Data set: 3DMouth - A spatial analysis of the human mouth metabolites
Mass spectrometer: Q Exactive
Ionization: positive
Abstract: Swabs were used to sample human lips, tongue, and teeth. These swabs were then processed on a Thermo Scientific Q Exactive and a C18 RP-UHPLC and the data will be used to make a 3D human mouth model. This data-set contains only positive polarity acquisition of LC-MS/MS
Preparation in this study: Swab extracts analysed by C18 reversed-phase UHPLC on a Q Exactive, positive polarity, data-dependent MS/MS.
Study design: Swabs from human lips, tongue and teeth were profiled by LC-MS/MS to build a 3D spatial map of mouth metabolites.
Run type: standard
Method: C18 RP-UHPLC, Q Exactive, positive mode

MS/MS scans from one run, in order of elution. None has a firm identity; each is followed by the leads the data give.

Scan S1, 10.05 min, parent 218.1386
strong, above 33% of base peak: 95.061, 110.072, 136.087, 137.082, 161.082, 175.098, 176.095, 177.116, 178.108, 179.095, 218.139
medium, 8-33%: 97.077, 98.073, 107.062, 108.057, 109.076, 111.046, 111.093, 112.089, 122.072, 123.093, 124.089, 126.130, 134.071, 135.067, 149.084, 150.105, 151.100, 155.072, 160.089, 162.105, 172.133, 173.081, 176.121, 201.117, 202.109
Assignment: Ion formula probably C10H20NO4+.

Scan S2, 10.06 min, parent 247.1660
strong, above 33% of base peak: 124.087 [C6H10N3+], 161.082 [C8H9N4+ loss of C4H10N2], 179.093
medium, 8-33%: 137.082 [C6H9N4+], 220.119, 247.167 [precursor]
weak, below 8%: 83.061, 95.062, 97.077, 98.072, 110.073 [C5H8N3+], 112.089 [C5H10N3+], 120.057, 122.073, 125.092, 136.089 [C7H10N3+], 138.104 [C7H12N3+], 148.089 [C8H10N3+ loss of C4H9N3], 151.099, 163.100, 165.079, 165.116, 189.116, 202.109 [C10H12N5+ loss of C2H7N], 205.123, 206.105, 206.143, 207.091, 230.143
Assignment: Ion formula probably C12H19N6+. This spectrum alone may not be enough to confirm it.

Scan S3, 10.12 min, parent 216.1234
strong, above 33% of base peak: 111.044, 134.071 [C7H8N3+ loss of C2H7N2Na], 149.084 [C7H9N4+ loss of C2H6NNa], 155.070, 173.081 [C7H10N4Na+ loss of C2H5N], 175.098, 176.095, 216.124 [precursor]
medium, 8-33%: 81.045 [C4H5N2+], 83.050, 83.062 [C4H7N2+], 95.061 [C5H7N2+], 97.076 [C5H9N2+], 107.061 [C6H7N2+], 109.078 [C6H9N2+], 110.072 [C5H8N3+], 111.080, 122.072 [C6H8N3+ loss of C3H7N2Na], 129.056, 135.067 [C6H7N4+ loss of C3H8NNa], 135.081, 136.076, 136.088 [C7H10N3+ loss of C2H5N2Na], 137.084 [C6H9N4+ loss of C3H6NNa], 148.087 [C8H10N3+ loss of CH5N2Na], 158.071, 161.084 [C8H9N4+ loss of CH6NNa], 163.100, 172.136, 174.090, 176.107, 177.103, 177.116 [C9H13N4+ loss of H2NNa], 189.116, 199.097 [C9H12N4Na+ loss of NH3], 200.096
Assignment: Ion formula probably C9H15N5Na+. Another ion of the same compound would help confirm this.

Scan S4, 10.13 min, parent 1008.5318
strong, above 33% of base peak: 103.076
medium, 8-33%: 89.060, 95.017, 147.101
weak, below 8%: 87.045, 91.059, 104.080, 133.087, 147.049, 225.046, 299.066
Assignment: Fragments with one fitting formula: 89.060 C4H9O2+, 87.045 C4H7O2+.

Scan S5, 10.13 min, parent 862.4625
strong, above 33% of base peak: 103.076 [C5H11O2+], 200.237 [C13H30N+]
medium, 8-33%: 89.060 [C4H9O2+], 95.017, 147.049, 147.102 [C7H15O3+], 201.240, 299.067
weak, below 8%: 87.045, 91.058, 104.080, 117.092, 133.088 [C6H13O3+], 167.057, 191.075, 225.046, 286.016, 356.074, 359.033, 775.761
Assignment: Ion formula probably C38H72NO20+.
Candidates for C38H71NO20 [M+H]+, with the chance of each: COCCOCCOCCOCCOCCOCCOCCOCCOCCOCCOCCOCCOCCOCCOCCOCCC(=O)ON1C(=O)CCC1=O 0.43 | other 0.57

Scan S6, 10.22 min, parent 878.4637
strong, above 33% of base peak: 103.076 [C5H11O2+]
medium, 8-33%: 89.060 [C4H9O2+], 147.047, 147.102 [C7H15O3+], 225.046
weak, below 8%: 87.045, 91.059, 95.017, 104.080, 133.088 [C6H13O3+], 145.069, 299.066, 359.034, 447.354
Assignment: Ion formula probably C38H72NO21+.

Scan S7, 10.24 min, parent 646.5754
strong, above 33% of base peak: 200.237 [C13H30N+]
medium, 8-33%: 201.240
weak, below 8%: 147.118 [C11H15+], 309.283 [C20H37O2+], 347.182, 377.766, 391.775, 404.660, 441.297, 616.224
Assignment: Ion formula probably C41H76NO4+. This scan alone may not settle the call.

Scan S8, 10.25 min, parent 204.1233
strong, above 33% of base peak: 122.071 [C6H8N3+ loss of C4H6N2], 149.023, 163.098 [C8H11N4+ loss of C2H3N], 164.095 [C7H10N5+ loss of C3H4], 187.098 [C10H11N4+ loss of NH3], 204.124 [precursor]
medium, 8-33%: 81.045 [C4H5N2+], 83.061 [C4H7N2+], 95.061 [C5H7N2+], 97.077 [C5H9N2+], 109.078 [C6H9N2+ loss of C4H5N3], 110.073 [C5H8N3+ loss of C5H6N2], 111.081, 112.087 [C5H10N3+ loss of C5H4N2], 113.964, 120.056 [C6H6N3+ loss of C4H8N2], 121.078 [C7H9N2+ loss of C3H5N3], 123.067 [C5H7N4+ loss of C5H7N], 123.093 [C7H11N2+ loss of C3H3N3], 124.089 [C6H10N3+ loss of C4H4N2], 131.975, 134.072 [C7H8N3+ loss of C3H6N2], 135.068 [C6H7N4+ loss of C4H7N], 136.087 [C7H10N3+ loss of C3H4N2], 137.084 [C6H9N4+ loss of C4H5N], 146.071 [C8H8N3+ loss of C2H6N2], 148.087 [C8H10N3+ loss of C2H4N2], 149.084 [C7H9N4+ loss of C3H5N], 161.082 [C8H9N4+ loss of C2H5N], 162.088, 162.105, 164.045, 164.107, 165.116, 177.113, 189.114
Assignment: Ion formula probably C10H14N5+.

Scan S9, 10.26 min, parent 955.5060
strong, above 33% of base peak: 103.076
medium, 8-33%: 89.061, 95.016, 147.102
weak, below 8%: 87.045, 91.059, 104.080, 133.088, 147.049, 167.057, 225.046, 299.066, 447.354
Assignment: Fragments with one fitting formula: 89.061 C4H9O2+, 87.045 C4H7O2+.

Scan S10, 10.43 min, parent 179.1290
strong, above 33% of base peak: 137.082 [C6H9N4+ loss of C3H6]
medium, 8-33%: 95.061 [C5H7N2+ loss of C4H8N2], 96.057 [C4H6N3+ loss of C5H9N], 97.076 [C5H9N2+ loss of C4H6N2], 110.072 [C5H8N3+ loss of C4H7N], 111.093 [C6H11N2+ loss of C3H4N2], 112.087 [C5H10N3+ loss of C4H5N], 122.071 [C6H8N3+ loss of C3H7N], 136.087 [C7H10N3+ loss of C2H5N], 138.104 [C7H12N3+ loss of C2H3N], 139.063, 139.099 [C6H11N4+ loss of C3H4], 179.131 [precursor]
weak, below 8%: 81.045 [C4H5N2+ loss of C5H10N2], 82.066, 83.061 [C4H7N2+ loss of C5H8N2], 98.072 [C4H8N3+ loss of C5H7N], 109.076 [C6H9N2+ loss of C3H6N2], 111.080, 116.972, 120.056 [C6H6N3+ loss of C3H9N], 121.078 [C7H9N2+ loss of C2H6N2], 123.093 [C7H11N2+ loss of C2H4N2], 124.089 [C6H10N3+ loss of C3H5N], 134.073 [C7H8N3+ loss of C2H7N], 137.109 [C8H13N2+ loss of CH2N2], 138.068, 138.087, 151.099, 152.082, 152.120, 155.975, 161.082, 162.105, 163.100, 164.118
Assignment: The ion is C9H15N4+. This scan alone may not settle the call.

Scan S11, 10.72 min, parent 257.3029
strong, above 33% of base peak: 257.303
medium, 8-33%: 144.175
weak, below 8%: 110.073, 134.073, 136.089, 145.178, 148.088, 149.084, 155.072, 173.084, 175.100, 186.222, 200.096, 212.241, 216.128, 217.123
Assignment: The ion is C17H38N+. What was isolated is the M+1 isotope of that ion.

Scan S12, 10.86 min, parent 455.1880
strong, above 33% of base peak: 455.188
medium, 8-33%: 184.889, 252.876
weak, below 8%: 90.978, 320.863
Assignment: The ion is C20H32NaO10+. Another ion of the same compound would help confirm this.

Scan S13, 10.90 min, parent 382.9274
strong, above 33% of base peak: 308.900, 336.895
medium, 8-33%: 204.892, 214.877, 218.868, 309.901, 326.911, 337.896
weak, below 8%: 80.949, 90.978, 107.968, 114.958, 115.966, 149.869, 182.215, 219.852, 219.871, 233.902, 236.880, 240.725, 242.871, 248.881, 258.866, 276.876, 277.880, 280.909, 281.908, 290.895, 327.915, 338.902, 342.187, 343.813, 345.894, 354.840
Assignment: Reads as inorganic or metal-containing ion.

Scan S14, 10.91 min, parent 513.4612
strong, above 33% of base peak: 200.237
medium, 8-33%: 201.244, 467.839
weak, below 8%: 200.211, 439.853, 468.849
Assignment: Ranked ion formulas (unconfirmed): C30H61N2O4+, score 0.28.

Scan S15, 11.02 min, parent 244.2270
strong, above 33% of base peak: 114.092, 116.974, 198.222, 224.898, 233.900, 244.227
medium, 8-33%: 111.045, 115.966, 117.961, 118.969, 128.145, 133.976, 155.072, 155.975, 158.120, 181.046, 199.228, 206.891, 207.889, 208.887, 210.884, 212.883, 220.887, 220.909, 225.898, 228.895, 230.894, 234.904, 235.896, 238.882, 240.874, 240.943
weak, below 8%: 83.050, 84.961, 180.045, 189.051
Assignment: Ion C14H30NO2+, likely [M+H]+ of C14H29NO2; structure open. Some main peaks are unassigned, so the spectrum may be mixed.

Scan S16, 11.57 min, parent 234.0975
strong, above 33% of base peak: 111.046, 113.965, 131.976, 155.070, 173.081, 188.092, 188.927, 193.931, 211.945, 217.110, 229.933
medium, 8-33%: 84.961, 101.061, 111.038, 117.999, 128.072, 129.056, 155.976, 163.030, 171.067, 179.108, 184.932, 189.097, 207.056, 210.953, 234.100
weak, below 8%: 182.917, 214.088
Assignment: Ion formula probably C9H16NO6+. Some main peaks are unassigned, so the spectrum may be mixed.
